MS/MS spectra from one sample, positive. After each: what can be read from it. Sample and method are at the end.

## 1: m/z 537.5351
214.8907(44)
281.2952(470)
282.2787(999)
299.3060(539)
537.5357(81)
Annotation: Likely N-[2-(hexadecanoylamino)ethyl]hexadecanamide, CCCCCCCCCCCCCCCC(=O)NCCNC(=O)CCCCCCCCCCCCCCC or a close isomer (C34H68N2O2, [M+H]+). Class: Fatty Acyls.
Fragment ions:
  m/z 281.2952 C18H37N2+
  m/z 282.2787 C18H36NO+
  m/z 299.3060 C18H39N2O+
  m/z 537.5357 C34H69N2O2+ (precursor)
Ranked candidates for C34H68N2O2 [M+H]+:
  N-[2-(hexadecanoylamino)ethyl]hexadecanamide, CCCCCCCCCCCCCCCC(=O)NCCNC(=O)CCCCCCCCCCCCCCC, p=0.72
  2-hexyl-N-[2-(2-hexyldecanoylamino)ethyl]decanamide, CCCCCCCCC(CCCCCC)C(=O)NCCNC(=O)C(CCCCCC)CCCCCCCC, p=0.04
  none of these, p=0.24

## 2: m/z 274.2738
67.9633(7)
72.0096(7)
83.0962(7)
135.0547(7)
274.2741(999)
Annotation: Ion formula probably C16H36NO2+.

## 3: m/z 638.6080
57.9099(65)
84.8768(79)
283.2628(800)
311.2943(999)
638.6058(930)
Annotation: Ion formula probably C40H80NO4+.
Fragment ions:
  m/z 283.2628 C18H35O2+
  m/z 311.2943 C20H39O2+
  m/z 638.6058 C40H80NO4+ (precursor)

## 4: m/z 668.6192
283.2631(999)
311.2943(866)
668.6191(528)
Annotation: Ion formula probably C41H82NO5+.
Fragment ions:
  m/z 283.2631 C18H35O2+
  m/z 311.2943 C20H39O2+
  m/z 668.6191 C41H82NO5+ (precursor)

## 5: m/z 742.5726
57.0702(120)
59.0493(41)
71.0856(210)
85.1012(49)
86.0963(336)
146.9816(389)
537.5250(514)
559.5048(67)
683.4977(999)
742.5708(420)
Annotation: Precursor loses C3H9N to 683.4977. Formula candidates: C40H82NNaO7P+ (score 0.64, explains 86%). The first would be C40H82NO7P as [M+Na]+. If C40H82NNaO7P+: fragments: 683.4977 C37H73NaO7P+, 559.5048 C35H68NaO3+, 537.5250 C35H69O3+, 146.9816 C2H5NaO4P+, 86.0963 C5H12N+, 85.1012 C6H13+, 71.0856 C5H11+, 59.0493 C3H7O+, 57.0702 C4H9+.

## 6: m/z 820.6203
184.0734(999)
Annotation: C48H87NO7P+; most likely C48H86NO7P as [M+H]+. No structure assigned. Class: Glycerophospholipids.
Fragment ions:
  m/z 184.0734 C5H15NO4P+

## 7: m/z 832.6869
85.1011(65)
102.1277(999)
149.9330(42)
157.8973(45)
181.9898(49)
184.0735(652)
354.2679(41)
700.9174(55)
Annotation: By mass alone: 102.1277 C6H16N+, 85.1011 C6H13+.

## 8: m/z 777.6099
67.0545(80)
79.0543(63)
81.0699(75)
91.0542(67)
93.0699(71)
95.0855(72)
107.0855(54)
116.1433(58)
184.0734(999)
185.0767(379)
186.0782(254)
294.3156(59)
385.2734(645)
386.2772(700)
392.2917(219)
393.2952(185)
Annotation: By mass alone: 116.1433 C7H18N+, 107.0855 C8H11+, 95.0855 C7H11+, 93.0699 C7H9+, 91.0542 C7H7+, 81.0699 C6H9+, 79.0543 C6H7+, 67.0545 C5H7+.

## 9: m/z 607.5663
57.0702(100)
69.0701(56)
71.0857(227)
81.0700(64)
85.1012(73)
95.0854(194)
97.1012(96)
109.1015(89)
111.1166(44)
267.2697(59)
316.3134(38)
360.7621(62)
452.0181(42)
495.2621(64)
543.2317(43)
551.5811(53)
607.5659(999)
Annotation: C39H75O4+; most likely C39H76O5 as [M+H-H2O]+. No structure assigned. Class: Glycerolipids.
Fragment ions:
  m/z 57.0702 C4H9+
  m/z 69.0701 C5H9+
  m/z 71.0857 C5H11+
  m/z 81.0700 C6H9+
  m/z 85.1012 C6H13+
  m/z 95.0854 C7H11+
  m/z 97.1012 C7H13+
  m/z 109.1015 C8H13+
  m/z 111.1166 C8H15+
  m/z 316.3134 C23H40+•
  m/z 607.5659 C39H75O4+ (precursor)

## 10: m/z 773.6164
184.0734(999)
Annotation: Likely the lipid SM 38:2;O3 (C43H85N2O7P, [M+H]+).
Fragment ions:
  m/z 184.0734 C5H15NO4P+

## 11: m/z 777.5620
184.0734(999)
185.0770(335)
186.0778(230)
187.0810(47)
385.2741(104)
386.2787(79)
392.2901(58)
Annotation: Composition C45H79NO7P+; not identified further. Class: Glycerophospholipids. The selected precursor is its M+1 isotope peak.

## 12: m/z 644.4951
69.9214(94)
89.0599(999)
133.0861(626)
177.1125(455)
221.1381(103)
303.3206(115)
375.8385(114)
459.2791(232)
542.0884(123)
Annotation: C32H70NO11+; most likely C32H66O11 as [M+NH4]+. No structure assigned. Class: Organooxygen compounds.
Fragment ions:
  m/z 89.0599 C4H9O2+
  m/z 133.0861 C6H13O3+
  m/z 177.1125 C8H17O4+
  m/z 221.1381 C10H21O5+
  m/z 459.2791 C20H43O11+
Ranked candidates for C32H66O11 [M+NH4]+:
  CCCCCCCCCCCCOCCOCCOCCOCCOCCOCCOCCOCCOCCOCCO, p=0.37
  CC(C)CC(C)CC(CC(C)C)OCCOCCOCCOCCOCCOCCOCCOCCOCCOCCO, p=0.06
  CCCCCCCCCCC(C)OCCOCCOCCOCCOCCOCCOCCOCCOCCOCCO (in silico), p=0.04
  none of these, p=0.53

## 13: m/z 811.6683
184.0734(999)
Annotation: C47H92N2O6P+; most likely C47H91N2O6P as [M+H]+. No structure assigned. Class: Sphingolipids.
Fragment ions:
  m/z 184.0734 C5H15NO4P+

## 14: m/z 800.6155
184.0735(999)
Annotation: Ion formula probably C45H87NO8P+. Class: Glycerophospholipids.
Fragment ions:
  m/z 184.0735 C5H15NO4P+

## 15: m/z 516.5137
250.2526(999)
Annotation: C35H66NO+; most likely C35H69NO3 as [M+H-2H2O]+. No structure assigned.
Fragment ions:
  m/z 250.2526 C17H32N+

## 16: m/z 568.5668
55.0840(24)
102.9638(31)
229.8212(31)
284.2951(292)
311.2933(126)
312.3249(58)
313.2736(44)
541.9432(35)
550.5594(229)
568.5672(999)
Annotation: Composition C36H74NO3+; not identified further.
Fragment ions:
  m/z 284.2951 C18H38NO+
  m/z 311.2933 C20H39O2+
  m/z 312.3249 C20H42NO+
  m/z 313.2736 C19H37O3+
  m/z 568.5672 C36H74NO3+ (precursor)

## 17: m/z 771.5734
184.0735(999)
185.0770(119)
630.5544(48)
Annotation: Ion formula probably C43H81NO8P+.

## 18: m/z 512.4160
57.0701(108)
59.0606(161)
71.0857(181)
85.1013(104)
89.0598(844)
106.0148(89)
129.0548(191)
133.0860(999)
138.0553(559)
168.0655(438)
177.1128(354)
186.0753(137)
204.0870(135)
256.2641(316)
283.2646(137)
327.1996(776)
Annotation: Ion formula probably C26H58NO8+. Class: Organooxygen compounds.
Fragment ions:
  m/z 57.0701 C4H9+
  m/z 71.0857 C5H11+
  m/z 85.1013 C6H13+
  m/z 89.0598 C4H9O2+
  m/z 129.0548 C6H9O3+
  m/z 133.0860 C6H13O3+
  m/z 168.0655 C8H10NO3+
  m/z 177.1128 C8H17O4+
  m/z 186.0753 C8H12NO4+
  m/z 204.0870 C8H14NO5+
  m/z 256.2641 C16H34NO+

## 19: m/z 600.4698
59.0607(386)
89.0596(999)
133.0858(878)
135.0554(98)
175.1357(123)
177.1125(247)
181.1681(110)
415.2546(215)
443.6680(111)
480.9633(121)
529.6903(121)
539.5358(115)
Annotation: Likely Polidocanol, CCCCCCCCCCCCOCCOCCOCCOCCOCCOCCOCCOCCOCCO or a close isomer (C30H62O10, [M+NH4]+). Class: Organooxygen compounds.
Fragment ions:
  m/z 89.0596 C4H9O2+
  m/z 133.0858 C6H13O3+
  m/z 175.1357 C12H17N+•
  m/z 177.1125 C8H17O4+
  m/z 415.2546 C18H39O10+
Ranked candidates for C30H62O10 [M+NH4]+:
  Polidocanol, CCCCCCCCCCCCOCCOCCOCCOCCOCCOCCOCCOCCOCCO, p=0.83
  none of these, p=0.17

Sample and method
Source: Homo sapiens
Acquired on: Thermo Q Exactive Orbitrap
Study design: Lipidomics of prostate cancer 22Rv1 cells comparing control with two CRISPR knockouts of THEM6, a gene linked to treatment resistance and lipid homeostasis. Each cell line was extracted in three biological replicates with three technical injections each.
Run details: genotype: THEM6 knockout 1 (CRISPR); extract: butanol-methanol 1:1; material: prostate cancer cells; strain: 22Rv1; condition: 22rv1_T6_KO1
Project: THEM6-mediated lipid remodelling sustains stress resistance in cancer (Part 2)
